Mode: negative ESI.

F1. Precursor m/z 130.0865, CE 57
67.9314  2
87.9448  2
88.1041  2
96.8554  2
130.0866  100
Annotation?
Ion formula probably C6H12NO2-. RT 1.0 min.

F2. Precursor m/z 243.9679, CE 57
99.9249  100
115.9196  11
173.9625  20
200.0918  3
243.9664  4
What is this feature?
Reads as inorganic or metal-containing ion. RT 1.0 min.

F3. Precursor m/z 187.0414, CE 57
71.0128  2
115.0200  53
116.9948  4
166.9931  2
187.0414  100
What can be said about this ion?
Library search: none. Candidate ion formulas, none certain: C8H11O3S-, score 0.39. RT 1.0 min.

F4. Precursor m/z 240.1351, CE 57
56.0382  11
58.0286  12 "C2H4NO- loss of C9H14N2O2"
80.9630  17
112.0271  14
124.0268  29
140.0695  12 "C7H10NO2- loss of C4H8N2O"
155.0815  15 "C7H11N2O2- loss of C4H7NO"
159.1684  10
169.0976  64 "C8H13N2O2- loss of C3H5NO"
181.0970  52 "C9H13N2O2- loss of C2H5NO"
222.1244  10 "C11H16N3O2- loss of H2O"
240.1353  100 "C11H18N3O3- (precursor)"
What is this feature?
[M-H]- of C11H19N3O3; a weak lead is CC(C)CC1NC(=O)C(CCC(N)=O)NC1=O or something close to it. Likely class: Carboxylic acids and derivatives. RT 1.0 min.
Ranked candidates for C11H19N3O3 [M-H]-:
0.51 CC(C)CC1NC(=O)C(CCC(N)=O)NC1=O
0.03 3-(5-butan-2-yl-3,6-dioxopiperazin-2-yl)propanamide, CCC(C)C1NC(=O)C(CCC(N)=O)NC1=O (in silico)
0.46 other

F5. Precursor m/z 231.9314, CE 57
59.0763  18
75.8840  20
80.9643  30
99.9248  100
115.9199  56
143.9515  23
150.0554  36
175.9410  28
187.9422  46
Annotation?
Reads as inorganic or metal-containing ion. RT 1.0 min.

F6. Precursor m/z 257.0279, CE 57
73.0286  37 "C3H5O2- loss of C7H4O6"
99.0071  3
117.0185  100 "C4H5O4- loss of C6H4O4"
138.9279  3
213.1242  6
233.0678  4
257.0274  6 "C10H9O8- (precursor)"
Identity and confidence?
Ion formula probably C10H9O8-. This scan alone may not settle the call. RT 1.1 min.

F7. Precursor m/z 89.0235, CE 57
71.0126  5 "C3H3O2- loss of H2O"
75.0650  2
87.0078  2
89.0235  100 "C3H5O3- (precursor)"
What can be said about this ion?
C3H5O3-; most likely C3H6O3 as [M-H]-. No structure assigned. This scan alone may not settle the call. RT 1.1 min.
Ranked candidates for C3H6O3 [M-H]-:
0.13 Lactic acid, CC(O)C(=O)O
0.08 Dihydroxyacetone, O=C(CO)CO
0.03 1-hydroperoxyprop-2-en-1-ol, C=CC(O)OO
0.76 other

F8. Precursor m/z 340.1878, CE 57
67.0161  9
100.0303  10
130.0869  26 "C6H12NO2-"
185.1662  12 "C10H21N2O- loss of C6H5NO4"
340.1874  100 "C16H26N3O5- (precursor)"
Identity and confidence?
C16H26N3O5-; most likely C16H27N3O5 as [M-H]-. No structure assigned. This scan alone may not settle the call. RT 1.1 min.
Ranked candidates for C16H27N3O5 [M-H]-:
0.10 CCC(C)C(NC(=O)C1CCC(=O)N1)C(=O)NC(C(=O)O)C(C)C (in silico)
0.03 CC(C)CC(NC(=O)C1CCC(=O)N1)C(=O)NC(C(=O)O)C(C)C (in silico)
0.87 other

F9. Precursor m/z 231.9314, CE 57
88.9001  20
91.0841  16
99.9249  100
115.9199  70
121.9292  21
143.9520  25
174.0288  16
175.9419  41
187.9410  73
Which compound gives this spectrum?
Reads as inorganic or metal-containing ion. RT 1.1 min.

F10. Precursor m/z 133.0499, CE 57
72.9918  70 "C2HO3- loss of C3H8O"
87.0443  93 "C4H7O2- loss of CH2O2"
115.9200  98
133.0501  100 "C5H9O4- (precursor)"
Which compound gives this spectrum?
Ion formula probably C5H9O4-. RT 1.1 min.

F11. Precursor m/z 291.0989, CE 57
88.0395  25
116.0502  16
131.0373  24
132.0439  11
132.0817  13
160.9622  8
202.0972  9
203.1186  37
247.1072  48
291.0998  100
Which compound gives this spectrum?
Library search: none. Candidate ion formulas, none certain: C14H15N2O5-, score 0.85. If right, neutral C14H16N2O5, [M-H]-. If C14H15N2O5-: assigned ions: 247.1072 C13H15N2O3-, 203.1186 C12H15N2O-, 132.0817 C9H10N-, 132.0439 C8H6NO-, 116.0502 C8H6N-, 88.0395 C3H6NO2-. Precursor loses CO2 to 247.1072. RT 1.2 min.

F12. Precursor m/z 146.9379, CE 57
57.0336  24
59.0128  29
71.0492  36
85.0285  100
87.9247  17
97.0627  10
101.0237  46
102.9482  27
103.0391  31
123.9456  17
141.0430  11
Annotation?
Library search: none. No confident formula. The spectrum may be mixed. RT 1.2 min.

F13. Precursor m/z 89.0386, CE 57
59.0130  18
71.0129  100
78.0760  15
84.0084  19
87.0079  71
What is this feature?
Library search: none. No confident formula. The spectrum may be mixed. RT 1.2 min.

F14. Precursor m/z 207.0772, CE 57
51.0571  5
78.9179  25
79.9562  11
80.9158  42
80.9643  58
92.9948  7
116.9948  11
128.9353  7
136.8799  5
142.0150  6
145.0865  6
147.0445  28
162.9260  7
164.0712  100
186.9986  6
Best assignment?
[M-H]- of C10H12N2O3, probably N-carbamoylphenylalanine, NC(=O)NC(Cc1ccccc1)C(=O)O. RT 1.2 min.

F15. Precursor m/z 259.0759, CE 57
80.9642  33 "HO3S- loss of C10H14N2O"
90.8812  10
154.9919  8 "C5H3N2O2S- loss of C5H12O2"
157.8420  8
167.0821  22 "C8H11N2O2- loss of C2H4O2S"
199.0537  15 "C8H11N2O2S- loss of C2H4O2"
259.0758  100 "C10H15N2O4S- (precursor)"
What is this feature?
Ion formula C10H15N2O4S-; adduct and structure open. Likely class: Carboximidic acids and derivatives. This scan alone may not settle the call. RT 1.2 min.

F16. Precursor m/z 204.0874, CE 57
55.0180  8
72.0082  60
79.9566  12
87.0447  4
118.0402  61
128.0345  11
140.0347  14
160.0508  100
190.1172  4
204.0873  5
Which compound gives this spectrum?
Ion formula C8H14NO5-; adduct and structure open. Some main peaks are unassigned, so the spectrum may be mixed. The spectrum may be mixed. RT 1.2 min.

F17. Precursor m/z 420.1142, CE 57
67.0734  9
78.9179  100 "Br-"
163.8240  10
172.0278  12
305.3341  10
340.1879  25 "C17H22N7O- loss of HBr"
Identity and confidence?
Ion formula probably C17H23BrN7O-. This scan alone may not settle the call. RT 1.2 min.

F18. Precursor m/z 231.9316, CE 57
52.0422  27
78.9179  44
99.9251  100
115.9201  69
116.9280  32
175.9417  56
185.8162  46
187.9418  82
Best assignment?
Reads as inorganic or metal-containing ion. RT 1.2 min.

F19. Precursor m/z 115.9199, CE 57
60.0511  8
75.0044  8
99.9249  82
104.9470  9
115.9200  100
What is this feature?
Reads as inorganic or metal-containing ion. RT 1.2 min.

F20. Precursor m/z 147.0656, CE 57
59.0129  18 "C2H3O2- loss of C4H8O2"
68.9948  19
71.0493  39 "C4H7O- loss of C2H4O3"
72.8787  10
85.0286  73 "C4H5O2- loss of C2H6O2"
87.9247  16
101.0237  43 "C4H5O3- loss of C2H6O"
102.9483  31
103.0394  16 "C4H7O3- loss of C2H4O"
123.9456  15
147.0656  100 "C6H11O4- (precursor)"
Best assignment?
Ion formula probably C6H11O4-. RT 1.2 min.

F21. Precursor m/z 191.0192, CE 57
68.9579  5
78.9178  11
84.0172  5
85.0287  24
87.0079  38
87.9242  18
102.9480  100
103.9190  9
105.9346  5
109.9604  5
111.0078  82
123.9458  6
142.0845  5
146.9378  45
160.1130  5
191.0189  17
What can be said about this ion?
[M-H]- of C6H8O7, probably Citric acid, O=C(O)CC(O)(CC(=O)O)C(=O)O. Some main peaks are unassigned, so the spectrum may be mixed. The spectrum may be mixed. RT 1.2 min.

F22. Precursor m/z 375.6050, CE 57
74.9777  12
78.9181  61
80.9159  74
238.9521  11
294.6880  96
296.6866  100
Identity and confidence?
Reads as inorganic or metal-containing ion. RT 1.2 min.

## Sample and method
MS platform: Thermo Q Exactive HF hybrid Orbitrap
Preparation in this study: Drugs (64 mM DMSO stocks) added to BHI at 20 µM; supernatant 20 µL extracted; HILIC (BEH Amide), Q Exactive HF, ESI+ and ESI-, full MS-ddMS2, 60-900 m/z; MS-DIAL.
Dose: 20 µM
Treatment: Scopolaminehydrobromide
Run type: medium control
Medium: Brain Heart Infusion
Material: bacterial growth medium
Study: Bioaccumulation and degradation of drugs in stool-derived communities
